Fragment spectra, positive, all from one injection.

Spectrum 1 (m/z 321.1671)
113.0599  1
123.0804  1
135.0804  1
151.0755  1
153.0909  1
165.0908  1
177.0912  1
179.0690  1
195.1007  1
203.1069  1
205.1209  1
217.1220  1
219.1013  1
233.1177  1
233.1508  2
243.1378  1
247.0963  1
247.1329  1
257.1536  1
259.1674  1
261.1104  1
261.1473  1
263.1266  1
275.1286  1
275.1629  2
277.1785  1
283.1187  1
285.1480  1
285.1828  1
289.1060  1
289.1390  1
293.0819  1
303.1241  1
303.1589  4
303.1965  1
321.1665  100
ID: Likely formula C16H26O5 ([M+Na]+, ion C16H26NaO5+). Retention 6.3 min.

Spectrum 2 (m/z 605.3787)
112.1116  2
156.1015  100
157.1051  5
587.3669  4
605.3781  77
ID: Tentative composition C33H53N2O8+. (p = 0.56). Retention 6.8 min.
Fragment ions: 605.3781 C33H53N2O8+ precursor; 587.3669 C33H51N2O7+ (loss of H2O); 156.1015 C8H14NO2+

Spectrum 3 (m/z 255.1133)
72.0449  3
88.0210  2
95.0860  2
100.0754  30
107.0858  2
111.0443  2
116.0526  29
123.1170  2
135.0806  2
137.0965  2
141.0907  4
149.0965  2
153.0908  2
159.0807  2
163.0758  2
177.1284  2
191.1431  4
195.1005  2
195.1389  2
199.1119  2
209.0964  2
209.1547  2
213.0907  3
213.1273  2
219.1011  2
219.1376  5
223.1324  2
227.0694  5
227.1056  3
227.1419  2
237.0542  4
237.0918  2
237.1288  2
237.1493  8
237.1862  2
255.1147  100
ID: Losses from the precursor: HCl to 219.1376. By mass alone: 153.0908 C9H13O2+, 141.0907 C8H13O2+, 135.0806 C9H11O+, 123.1170 C9H15+, 111.0443 C6H7O2+, 107.0858 C8H11+, 100.0754 C5H10NO+. No confident formula. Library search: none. Retention 6.5 min.

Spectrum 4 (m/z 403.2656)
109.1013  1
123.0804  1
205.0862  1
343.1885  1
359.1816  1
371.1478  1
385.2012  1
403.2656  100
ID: Tentative composition C19H40NaO7+. Another ion of the same compound would help confirm this. Retention 6.9 min.

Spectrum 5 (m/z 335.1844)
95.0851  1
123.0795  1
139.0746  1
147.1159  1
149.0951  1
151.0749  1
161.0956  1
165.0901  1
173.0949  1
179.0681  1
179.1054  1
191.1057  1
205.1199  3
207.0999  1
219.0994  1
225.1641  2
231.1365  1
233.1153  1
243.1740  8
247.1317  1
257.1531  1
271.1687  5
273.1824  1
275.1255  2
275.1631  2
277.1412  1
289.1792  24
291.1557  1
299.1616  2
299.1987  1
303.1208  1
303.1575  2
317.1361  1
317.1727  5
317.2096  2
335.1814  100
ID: Losses from the precursor: H2O to 317.1727, CH2O2 to 289.1792, CH2O2 + H2O to 271.1687. Candidate ion formulas, none certain: C19H27O5+, score 0.93. Top candidate: [M+H]+ of C19H26O5. Assuming C19H27O5+: fragments: 303.1575 C18H23O4+, 289.1792 C18H25O3+, 275.1631 C17H23O3+, 271.1687 C18H23O2+, 257.1531 C17H21O2+, 243.1740 C17H23O+, 231.1365 C15H19O2+, 225.1641 C17H21+, 165.0901 C10H13O2+, 161.0956 C11H13O+, 151.0749 C9H11O2+, 149.0951 C10H13O+, 95.0851 C7H11+. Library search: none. Retention 6.8 min.

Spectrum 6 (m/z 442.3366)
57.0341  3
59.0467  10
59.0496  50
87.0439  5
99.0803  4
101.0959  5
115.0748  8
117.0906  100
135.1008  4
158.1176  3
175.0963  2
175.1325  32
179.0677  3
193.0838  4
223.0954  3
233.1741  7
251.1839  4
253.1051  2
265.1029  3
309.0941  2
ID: Likely PPG (7), CC(O)COC(C)COC(C)COC(C)COC(C)COC(C)COC(C)CO or a close isomer (C21H44O8, [M+NH4]+). Class: Organooxygen compounds. (p = 0.89). Retention 6.4 min.
Fragment ions: 233.1741 C12H25O4+; 175.1325 C9H19O3+; 117.0906 C6H13O2+; 115.0748 C6H11O2+; 101.0959 C6H13O+; 99.0803 C6H11O+; 87.0439 C4H7O2+; 59.0496 C3H7O+
Structure candidates for C21H44O8 [M+NH4]+, most likely first: PPG (7), CC(O)COC(C)COC(C)COC(C)COC(C)COC(C)COC(C)CO 0.49; CC(O)COCC(C)OCC(C)OCC(C)OCC(C)OCC(C)OCC(C)O 0.06; none of these 0.45

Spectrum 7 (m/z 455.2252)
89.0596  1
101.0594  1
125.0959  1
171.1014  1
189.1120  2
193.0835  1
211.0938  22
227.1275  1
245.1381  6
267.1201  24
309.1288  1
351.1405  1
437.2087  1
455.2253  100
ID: Tentative composition C21H36NaO9+. Retention 6.8 min.
Fragment ions: 455.2253 C21H36NaO9+ precursor; 267.1201 C12H20NaO5+ (loss of C9H16O4); 245.1381 C12H21O5+; 211.0938 C9H16NaO4+; 189.1120 C9H17O4+; 101.0594 C5H9O2+

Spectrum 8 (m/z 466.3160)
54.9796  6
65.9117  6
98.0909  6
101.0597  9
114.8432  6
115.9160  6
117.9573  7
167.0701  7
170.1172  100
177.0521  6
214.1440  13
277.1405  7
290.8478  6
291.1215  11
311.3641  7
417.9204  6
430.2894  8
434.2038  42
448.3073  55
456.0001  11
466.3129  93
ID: Tentative composition C26H44NO6+. Retention 6.8 min.

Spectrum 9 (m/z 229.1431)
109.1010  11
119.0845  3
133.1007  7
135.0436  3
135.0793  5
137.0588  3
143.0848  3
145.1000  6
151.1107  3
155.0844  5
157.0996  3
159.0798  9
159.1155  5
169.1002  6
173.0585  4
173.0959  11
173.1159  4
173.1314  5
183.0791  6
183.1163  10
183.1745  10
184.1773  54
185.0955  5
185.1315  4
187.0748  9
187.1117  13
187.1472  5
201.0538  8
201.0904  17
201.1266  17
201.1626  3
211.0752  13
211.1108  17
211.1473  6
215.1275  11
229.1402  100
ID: The ion is C12H21O4+. This scan alone may not settle the call. Retention 6.9 min.

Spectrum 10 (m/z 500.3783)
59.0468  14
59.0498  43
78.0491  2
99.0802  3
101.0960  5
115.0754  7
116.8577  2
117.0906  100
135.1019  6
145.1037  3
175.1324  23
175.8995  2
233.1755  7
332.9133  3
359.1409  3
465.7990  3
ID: [M+NH4]+ of C24H50O9; a weak lead is PPG (8), CC(O)COC(C)COC(C)COC(C)COC(C)COC(C)COC(C)COC(C)CO or something close to it. Class: Organooxygen compounds. This scan alone may not settle the call. (p = 0.54). Retention 7.1 min.
Fragment ions: 175.1324 C9H19O3+; 135.1019 C6H15O3+; 117.0906 C6H13O2+; 115.0754 C6H11O2+; 101.0960 C6H13O+; 59.0498 C3H7O+
Structure candidates for C24H50O9 [M+NH4]+, most likely first: PPG (8), CC(O)COC(C)COC(C)COC(C)COC(C)COC(C)COC(C)COC(C)CO 0.17; CC(O)COC(C)COC(C)COC(C)COCC(C)OCC(C)OCC(C)OCC(C)O 0.03; none of these 0.80

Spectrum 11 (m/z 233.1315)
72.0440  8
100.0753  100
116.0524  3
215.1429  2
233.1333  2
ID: Candidate ion formulas, none certain: C10H21N2O2S+, score 0.80. Top candidate: [M+H]+ of C10H20N2O2S. Assuming C10H21N2O2S+: fragments: 100.0753 C5H10NO+, 72.0440 C3H6NO+. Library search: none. Retention 6.4 min.

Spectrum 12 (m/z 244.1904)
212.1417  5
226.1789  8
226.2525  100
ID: The ion is C13H26NO3+. This scan alone may not settle the call. Retention 6.4 min.

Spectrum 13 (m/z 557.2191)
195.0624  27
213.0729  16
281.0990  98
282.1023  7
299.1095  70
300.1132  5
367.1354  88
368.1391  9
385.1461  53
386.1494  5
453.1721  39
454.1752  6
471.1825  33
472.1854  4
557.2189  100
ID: Likely CC(O)CC(=O)OC(C)CC(=O)OC(C)CC(=O)OC(C)CC(=O)OC(C)CC(=O)OC(C)CC(=O)O (C24H38O13, [M+Na]+). Class: Carboxylic acids and derivatives. (p = 0.79). Retention 7.1 min.
Fragment ions: 557.2189 C24H38NaO13+ precursor; 471.1825 C20H32NaO11+ (loss of C4H6O2); 453.1721 C20H30NaO10+ (loss of C4H8O3); 385.1461 C16H26NaO9+ (loss of C8H12O4); 367.1354 C16H24NaO8+ (loss of C8H14O5); 299.1095 C12H20NaO7+; 281.0990 C12H18NaO6+; 213.0729 C8H14NaO5+; 195.0624 C8H12NaO4+
Structure candidates for C24H38O13 [M+Na]+, most likely first: CC(O)CC(=O)OC(C)CC(=O)OC(C)CC(=O)OC(C)CC(=O)OC(C)CC(=O)OC(C)CC(=O)O 0.79; none of these 0.21

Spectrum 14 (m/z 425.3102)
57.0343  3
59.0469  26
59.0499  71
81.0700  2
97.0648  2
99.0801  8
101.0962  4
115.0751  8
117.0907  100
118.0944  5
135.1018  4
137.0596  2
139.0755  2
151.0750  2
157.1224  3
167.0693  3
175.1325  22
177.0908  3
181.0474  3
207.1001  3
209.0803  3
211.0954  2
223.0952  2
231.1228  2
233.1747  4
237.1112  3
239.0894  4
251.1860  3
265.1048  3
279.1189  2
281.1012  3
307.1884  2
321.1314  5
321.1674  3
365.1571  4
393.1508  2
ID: [M+H]+ of C21H44O8; best candidate, uncertain: PPG (7), CC(O)COC(C)COC(C)COC(C)COC(C)COC(C)COC(C)CO. Class: Organooxygen compounds. (p = 0.66). Retention 6.4 min.
Fragment ions: 233.1747 C12H25O4+ (loss of C9H20O4); 175.1325 C9H19O3+; 135.1018 C6H15O3+; 117.0907 C6H13O2+; 115.0751 C6H11O2+; 101.0962 C6H13O+; 99.0801 C6H11O+; 59.0499 C3H7O+
Structure candidates for C21H44O8 [M+H]+, most likely first: PPG (7), CC(O)COC(C)COC(C)COC(C)COC(C)COC(C)COC(C)CO 0.66; none of these 0.34

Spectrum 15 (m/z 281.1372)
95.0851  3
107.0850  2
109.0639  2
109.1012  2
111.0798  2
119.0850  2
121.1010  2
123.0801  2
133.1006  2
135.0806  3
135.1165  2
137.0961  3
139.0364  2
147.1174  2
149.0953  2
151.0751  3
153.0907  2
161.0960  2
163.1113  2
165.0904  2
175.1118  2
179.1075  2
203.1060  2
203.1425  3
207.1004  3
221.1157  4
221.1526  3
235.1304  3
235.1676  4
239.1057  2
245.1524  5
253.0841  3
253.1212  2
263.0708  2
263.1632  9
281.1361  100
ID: Tentative composition C15H21O5+. May be an in-source fragment. (p = 0.71). Retention 6.9 min.
Fragment ions: 281.1361 C15H21O5+ precursor; 207.1004 C12H15O3+ (loss of C3H6O2); 203.1425 C14H19O+ (loss of CH2O4); 203.1060 C13H15O2+ (loss of C2H6O3); 175.1118 C12H15O+ (loss of C3H6O4); 165.0904 C10H13O2+ (loss of C5H8O3); 163.1113 C11H15O+ (loss of C4H6O4); 161.0960 C11H13O+ (loss of C4H8O4); 153.0907 C9H13O2+ (loss of C6H8O3); 151.0751 C9H11O2+ (loss of C6H10O3); 149.0953 C10H13O+ (loss of C5H8O4); 147.1174 C11H15+ (loss of C4H6O5); 137.0961 C9H13O+ (loss of C6H8O4); 135.1165 C10H15+ (loss of C5H6O5); 135.0806 C9H11O+ (loss of C6H10O4); 133.1006 C10H13+ (loss of C5H8O5); 123.0801 C8H11O+ (loss of C7H10O4); 121.1010 C9H13+ (loss of C6H8O5); 119.0850 C9H11+ (loss of C6H10O5); 111.0798 C7H11O+ (loss of C8H10O4); 109.1012 C8H13+ (loss of C7H8O5); 109.0639 C7H9O+ (loss of C8H12O4); 107.0850 C8H11+ (loss of C7H10O5); 95.0851 C7H11+ (loss of C8H10O5)

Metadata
Source given for the study: environmental samples
Mass spectrometer: LTQ Orbitrap Elite
Site: Border Field
Latitude and longitude as deposited: 32.54 N, 117.12 W
Material: aerosol
Setting: coastal air
Method: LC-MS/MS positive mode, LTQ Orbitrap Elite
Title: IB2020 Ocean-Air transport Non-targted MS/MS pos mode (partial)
